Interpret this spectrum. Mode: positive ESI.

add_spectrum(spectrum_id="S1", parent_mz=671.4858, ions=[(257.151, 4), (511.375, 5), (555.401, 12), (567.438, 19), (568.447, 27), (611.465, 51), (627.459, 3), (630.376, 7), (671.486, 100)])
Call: Likely formula C39H68O7 ([M+Na]+, ion C39H68NaO7+). Estimated probability 0.84. Observed at 12.5 min.
Chance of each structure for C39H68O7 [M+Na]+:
Uvaricin, CCCCCCCCCCC(OC(C)=O)C1CCC(C2CCC(C(O)CCCCCCCCCCCCC3=CC(C)OC3=O)O2)O1 26%
CCCCCCCCCCCCC(OC(C)=O)C1CCC(C(CCCCCCCCCCCCC2=CC(C)OC2=O)OC(C)=O)O1 3%
not listed 71%
Assigned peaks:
671.486 C39H68NaO7+ precursor
611.465 C37H64NaO5+ loss of C2H4O2
567.438 C35H60NaO4+
555.401 C33H56NaO5+
511.375 C31H52NaO4+
257.151 C15H22NaO2+

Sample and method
Organism or sample type: Streptomyces sp. MBT84
MS platform: Shimadzu 9030 QTOF mass spectrometer
Preparation in this study: Agar extracted with ethyl acetate, dissolved in MeOH; Shimadzu Nexera UPLC with HSS C18 column, 0.1% formic acid water/acetonitrile gradient, Shimadzu 9030 QTOF, ESI positive, data-dependent MS/MS.
Medium: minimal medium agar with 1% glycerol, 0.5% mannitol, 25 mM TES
Treatment: control (no catechol)
Time: 5 days
Material: agar culture extract
Study: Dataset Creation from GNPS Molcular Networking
